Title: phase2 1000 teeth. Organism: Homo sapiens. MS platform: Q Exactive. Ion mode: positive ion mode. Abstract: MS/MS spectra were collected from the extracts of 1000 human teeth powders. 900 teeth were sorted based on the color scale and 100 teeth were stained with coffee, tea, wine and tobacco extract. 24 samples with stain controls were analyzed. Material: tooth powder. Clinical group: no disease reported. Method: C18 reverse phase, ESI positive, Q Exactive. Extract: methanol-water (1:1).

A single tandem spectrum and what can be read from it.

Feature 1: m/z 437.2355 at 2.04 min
84.045:4[C4H6NO+] 84.081:7[C5H10N+] 86.060:23[C4H8NO+] 86.097:35[C5H12N+] 98.060:2[C5H8NO+] 102.055:3[C4H8NO2+] 110.071:29[C5H8N3+] 112.076:3 115.087:14[C5H11N2O+] 116.071:8[C5H10NO2+] 120.081:26[C8H10N+] 127.087:14[C6H11N2O+] 129.102:9[C6H13N2O+] 136.076:7[C8H10NO+] 139.087:4[C7H11N2O+] 141.103:3[C7H13N2O+] 143.082:4 145.098:2[C6H13N2O2+] 153.067:3 153.103:3[C8H13N2O+] 155.082:11[C7H11N2O2+] 155.093:3[C6H11N4O+] 169.134:8[C9H17N2O+] 171.077:9 183.150:2[C10H19N2O+] 295.143:3 324.155:2[C15H22N3O5+ (C4H12NNaO lost)] 437.239:100[C19H34N4NaO6+ (precursor)]
Interpretation: Best ion formula, uncertain: C19H34N4NaO6+. Another ion of the same compound would help confirm this. (p = 0.67)
